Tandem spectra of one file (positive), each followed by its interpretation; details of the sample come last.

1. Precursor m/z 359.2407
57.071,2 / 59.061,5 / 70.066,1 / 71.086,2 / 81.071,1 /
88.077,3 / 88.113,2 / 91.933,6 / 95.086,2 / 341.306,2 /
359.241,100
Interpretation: Fragments with one fitting formula: 95.086 C7H11+, 88.113 C5H14N+, 88.077 C4H10NO+, 81.071 C6H9+, 71.086 C5H11+, 70.066 C4H8N+, 59.061 C2H7N2+, 57.071 C4H9+. No confident formula. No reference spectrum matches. RT 6.3 min.

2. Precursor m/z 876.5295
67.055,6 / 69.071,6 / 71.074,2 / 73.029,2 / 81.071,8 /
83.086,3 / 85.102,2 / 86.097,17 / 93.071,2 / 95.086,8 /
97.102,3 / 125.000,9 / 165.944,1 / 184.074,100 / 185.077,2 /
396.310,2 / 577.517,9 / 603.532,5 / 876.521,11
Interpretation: Fragments with one fitting formula: 95.086 C7H11+, 86.097 C5H12N+, 81.071 C6H9+, 69.071 C5H9+, 67.055 C5H7+. No confident formula. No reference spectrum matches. RT 6.3 min.

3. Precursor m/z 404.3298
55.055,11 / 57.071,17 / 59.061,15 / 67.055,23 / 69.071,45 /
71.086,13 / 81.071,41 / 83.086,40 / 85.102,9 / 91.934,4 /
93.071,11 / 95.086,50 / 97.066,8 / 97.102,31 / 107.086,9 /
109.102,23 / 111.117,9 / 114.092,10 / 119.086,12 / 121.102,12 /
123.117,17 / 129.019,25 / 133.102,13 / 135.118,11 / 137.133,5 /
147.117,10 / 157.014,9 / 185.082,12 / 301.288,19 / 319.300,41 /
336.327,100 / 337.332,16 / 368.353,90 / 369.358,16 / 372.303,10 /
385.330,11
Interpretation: Best ion formula, uncertain: C23H47ClNO2+. RT 6.3 min.
Peak formulas, by exact mass: 55.055 C4H7+ | 57.071 C4H9+ | 67.055 C5H7+ | 69.071 C5H9+ | 71.086 C5H11+ | 81.071 C6H9+ | 83.086 C6H11+ | 85.102 C6H13+ | 93.071 C7H9+ | 95.086 C7H11+ | 97.066 C6H9O+ | 97.102 C7H13+ | 107.086 C8H11+ | 109.102 C8H13+ | 111.117 C8H15+ | 114.092 C6H12NO+ | 119.086 C9H11+ | 121.102 C9H13+ | 123.117 C9H15+ | 133.102 C10H13+ | 135.118 C10H15+ | 137.133 C10H17+ | 147.117 C11H15+ | 336.327 C22H42NO+ loss of CH5ClO | 368.353 C23H46NO2+ loss of HCl | 372.303 C22H43ClNO+ loss of CH4O

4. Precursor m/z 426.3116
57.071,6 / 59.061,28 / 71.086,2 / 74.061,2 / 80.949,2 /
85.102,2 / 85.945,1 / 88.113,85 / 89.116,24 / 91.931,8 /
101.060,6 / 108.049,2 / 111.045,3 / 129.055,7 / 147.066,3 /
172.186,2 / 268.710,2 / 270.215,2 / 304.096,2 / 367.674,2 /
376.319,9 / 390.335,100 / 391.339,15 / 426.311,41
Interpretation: Precursor loses HCl to 390.335. Fragments with one fitting formula: 88.113 C5H14N+, 59.061 C2H7N2+, 57.071 C4H9+. No confident formula. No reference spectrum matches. RT 6.3 min.

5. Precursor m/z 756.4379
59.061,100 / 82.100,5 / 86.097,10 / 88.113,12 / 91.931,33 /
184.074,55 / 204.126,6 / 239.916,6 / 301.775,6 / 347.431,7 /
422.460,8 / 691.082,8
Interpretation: Fragments with one fitting formula: 88.113 C5H14N+, 86.097 C5H12N+, 59.061 C2H7N2+. No confident formula. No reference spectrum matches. RT 6.3 min.

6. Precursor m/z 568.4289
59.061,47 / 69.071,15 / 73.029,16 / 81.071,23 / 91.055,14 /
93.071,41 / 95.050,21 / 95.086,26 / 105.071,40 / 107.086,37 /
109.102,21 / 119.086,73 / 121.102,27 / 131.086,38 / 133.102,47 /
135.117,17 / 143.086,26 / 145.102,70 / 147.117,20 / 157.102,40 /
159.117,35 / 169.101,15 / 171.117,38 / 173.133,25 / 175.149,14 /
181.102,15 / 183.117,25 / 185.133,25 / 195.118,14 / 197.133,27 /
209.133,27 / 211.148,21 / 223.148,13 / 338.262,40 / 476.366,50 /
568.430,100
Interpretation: Fragments with one fitting formula: 173.133 C13H17+, 171.117 C13H15+, 159.117 C12H15+, 157.102 C12H13+, 147.117 C11H15+, 145.102 C11H13+, 143.086 C11H11+, 135.117 C10H15+, 133.102 C10H13+, 131.086 C10H11+, 121.102 C9H13+, 119.086 C9H11+, 109.102 C8H13+, 107.086 C8H11+, 105.071 C8H9+, 95.086 C7H11+, 93.071 C7H9+, 91.055 C7H7+, 81.071 C6H9+, 73.029 C3H5O2+, 69.071 C5H9+, 59.061 C2H7N2+. No confident formula. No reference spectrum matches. RT 6.3 min.

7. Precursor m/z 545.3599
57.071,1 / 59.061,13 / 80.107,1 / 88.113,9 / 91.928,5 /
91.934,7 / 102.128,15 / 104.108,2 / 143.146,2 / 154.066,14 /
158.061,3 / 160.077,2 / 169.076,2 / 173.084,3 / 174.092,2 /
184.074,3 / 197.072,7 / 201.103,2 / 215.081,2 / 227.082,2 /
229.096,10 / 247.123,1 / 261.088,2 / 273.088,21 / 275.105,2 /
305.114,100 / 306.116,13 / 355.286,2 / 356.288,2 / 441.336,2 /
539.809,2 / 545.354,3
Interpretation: Fragments with one fitting formula: 102.128 C6H16N+, 88.113 C5H14N+, 59.061 C2H7N2+. No confident formula. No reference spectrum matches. RT 6.4 min.

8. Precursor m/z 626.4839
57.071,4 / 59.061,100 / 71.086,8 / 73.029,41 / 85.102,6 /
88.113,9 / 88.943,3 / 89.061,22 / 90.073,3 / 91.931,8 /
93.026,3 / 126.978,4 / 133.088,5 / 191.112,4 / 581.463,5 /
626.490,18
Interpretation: Best ion formula, uncertain: C32H68NO10+. The call may need more than this one scan. Much of the strong signal is not assigned to this ion. RT 6.4 min.

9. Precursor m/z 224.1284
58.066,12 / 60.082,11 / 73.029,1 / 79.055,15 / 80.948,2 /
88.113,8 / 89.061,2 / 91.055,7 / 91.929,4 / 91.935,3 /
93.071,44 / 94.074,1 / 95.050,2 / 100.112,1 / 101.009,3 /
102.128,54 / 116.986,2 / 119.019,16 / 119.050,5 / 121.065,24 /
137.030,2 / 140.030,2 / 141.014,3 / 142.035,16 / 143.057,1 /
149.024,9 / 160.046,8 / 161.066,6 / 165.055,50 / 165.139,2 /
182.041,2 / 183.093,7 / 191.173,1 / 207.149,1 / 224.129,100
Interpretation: Composition C12H18NO3+; not identified further. RT 6.4 min.
Peak formulas, by exact mass: 58.066 C3H8N+ loss of C9H10O3 | 60.082 C3H10N+ loss of C9H8O3 | 79.055 C6H7+ loss of C6H11NO3 | 88.113 C5H14N+ loss of C7H4O3 | 91.055 C7H7+ loss of C5H11NO3 | 93.071 C7H9+ loss of C5H9NO3 | 119.050 C8H7O+ loss of C4H11NO2 | 121.065 C8H9O+ loss of C4H9NO2 | 165.055 C9H9O3+ loss of C3H9N | 224.129 C12H18NO3+ (precursor)

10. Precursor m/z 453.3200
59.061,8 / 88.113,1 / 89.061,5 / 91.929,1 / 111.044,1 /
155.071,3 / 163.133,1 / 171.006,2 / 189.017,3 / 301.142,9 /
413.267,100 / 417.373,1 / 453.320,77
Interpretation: Best ion formula, uncertain: C24H46NaO6+. This scan alone may not settle the call. Much of the strong signal is not assigned to this ion. RT 6.4 min.

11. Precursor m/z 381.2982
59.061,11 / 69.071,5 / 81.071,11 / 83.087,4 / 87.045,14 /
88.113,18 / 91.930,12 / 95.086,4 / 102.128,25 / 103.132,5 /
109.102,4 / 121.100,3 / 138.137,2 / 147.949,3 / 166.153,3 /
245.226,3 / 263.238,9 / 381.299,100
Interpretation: Best ion formula, uncertain: C21H42NaO4+. This scan alone may not settle the call. RT 6.4 min.

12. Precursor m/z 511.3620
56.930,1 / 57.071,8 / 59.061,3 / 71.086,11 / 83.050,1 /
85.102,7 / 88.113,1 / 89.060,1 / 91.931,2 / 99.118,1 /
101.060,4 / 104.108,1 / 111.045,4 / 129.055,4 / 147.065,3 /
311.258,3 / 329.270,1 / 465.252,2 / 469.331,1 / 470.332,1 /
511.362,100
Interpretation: Fragments with one fitting formula: 104.108 C5H14NO+, 99.118 C7H15+, 89.060 C4H9O2+, 88.113 C5H14N+, 85.102 C6H13+, 83.050 C5H7O+, 71.086 C5H11+, 59.061 C2H7N2+, 57.071 C4H9+. No confident formula. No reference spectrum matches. RT 6.4 min.

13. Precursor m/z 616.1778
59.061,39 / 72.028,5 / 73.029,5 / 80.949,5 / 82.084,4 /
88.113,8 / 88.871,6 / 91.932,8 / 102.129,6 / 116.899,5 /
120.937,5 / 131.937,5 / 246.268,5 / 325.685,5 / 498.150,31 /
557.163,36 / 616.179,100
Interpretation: Fragments with one fitting formula: 102.129 C6H16N+, 88.113 C5H14N+, 73.029 C3H5O2+, 59.061 C2H7N2+. No confident formula. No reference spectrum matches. RT 6.4 min.

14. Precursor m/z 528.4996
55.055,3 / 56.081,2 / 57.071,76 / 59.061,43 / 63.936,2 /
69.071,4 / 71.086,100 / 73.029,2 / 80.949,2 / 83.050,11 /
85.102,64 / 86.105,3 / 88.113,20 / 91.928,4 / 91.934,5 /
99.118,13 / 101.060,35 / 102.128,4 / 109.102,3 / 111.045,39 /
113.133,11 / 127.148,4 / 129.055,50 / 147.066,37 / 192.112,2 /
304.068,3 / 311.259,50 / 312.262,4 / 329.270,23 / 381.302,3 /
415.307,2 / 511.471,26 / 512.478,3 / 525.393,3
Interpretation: Ion C32H66NO4+, likely [M+NH4]+ of C32H62O4; structure open. RT 6.5 min.
Possible structures for C32H62O4 [M+NH4]+ (probability): bis(11-methyldodecyl) hexanedioate, CC(C)CCCCCCCCCCOC(=O)CCCCC(=O)OCCCCCCCCCCC(C)C (0.16) | ditridecyl hexanedioate, CCCCCCCCCCCCCOC(=O)CCCCC(=O)OCCCCCCCCCCCCC (0.12) | not listed (0.72)
Peak formulas, by exact mass: 57.071 C4H9+ | 71.086 C5H11+ | 83.050 C5H7O+ | 85.102 C6H13+ | 99.118 C7H15+ | 101.060 C5H9O2+ | 111.045 C6H7O2+ | 113.133 C8H17+ | 129.055 C6H9O3+ | 147.066 C6H11O4+ | 329.270 C19H37O4+ loss of C13H29N

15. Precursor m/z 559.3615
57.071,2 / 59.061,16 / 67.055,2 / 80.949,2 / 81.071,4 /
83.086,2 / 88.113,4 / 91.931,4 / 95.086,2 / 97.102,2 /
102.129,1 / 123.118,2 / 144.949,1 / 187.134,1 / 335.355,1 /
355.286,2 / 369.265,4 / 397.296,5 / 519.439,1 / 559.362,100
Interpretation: Fragments with one fitting formula: 123.118 C9H15+, 102.129 C6H16N+, 97.102 C7H13+, 95.086 C7H11+, 88.113 C5H14N+, 83.086 C6H11+, 81.071 C6H9+, 67.055 C5H7+, 59.061 C2H7N2+, 57.071 C4H9+. No confident formula. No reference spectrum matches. RT 6.5 min.

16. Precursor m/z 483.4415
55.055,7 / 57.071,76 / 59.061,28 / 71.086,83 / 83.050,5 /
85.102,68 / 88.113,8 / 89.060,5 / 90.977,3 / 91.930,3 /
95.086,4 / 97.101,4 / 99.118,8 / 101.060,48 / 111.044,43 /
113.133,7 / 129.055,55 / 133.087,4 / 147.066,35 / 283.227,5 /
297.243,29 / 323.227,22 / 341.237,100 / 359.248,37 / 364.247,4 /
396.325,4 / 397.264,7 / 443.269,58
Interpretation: Ion C30H59O4+, likely [M+H]+ of C30H58O4; structure open. RT 6.5 min.
Possible structures for C30H58O4 [M+H]+ (probability): bis(10-methylundecyl) hexanedioate, CC(C)CCCCCCCCCOC(=O)CCCCC(=O)OCCCCCCCCCC(C)C (0.17) | didodecyl hexanedioate, CCCCCCCCCCCCOC(=O)CCCCC(=O)OCCCCCCCCCCCC (0.15) | bis(2-ethyldecyl) hexanedioate, CCCCCCCCC(CC)COC(=O)CCCCC(=O)OCC(CC)CCCCCCCC (0.05) | bis(2-butyloctyl) hexanedioate, CCCCCCC(CCCC)COC(=O)CCCCC(=O)OCC(CCCC)CCCCCC (0.04) | not listed (0.59)
Peak formulas, by exact mass: 55.055 C4H7+ | 57.071 C4H9+ | 71.086 C5H11+ | 83.050 C5H7O+ | 85.102 C6H13+ | 99.118 C7H15+ | 101.060 C5H9O2+ | 111.044 C6H7O2+ | 113.133 C8H17+ | 129.055 C6H9O3+ | 147.066 C6H11O4+ | 283.227 C17H31O3+ | 297.243 C18H33O3+ loss of C12H26O

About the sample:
Organism or sample type: Homo sapiens
Acquired on: Q-Exactive
Preparation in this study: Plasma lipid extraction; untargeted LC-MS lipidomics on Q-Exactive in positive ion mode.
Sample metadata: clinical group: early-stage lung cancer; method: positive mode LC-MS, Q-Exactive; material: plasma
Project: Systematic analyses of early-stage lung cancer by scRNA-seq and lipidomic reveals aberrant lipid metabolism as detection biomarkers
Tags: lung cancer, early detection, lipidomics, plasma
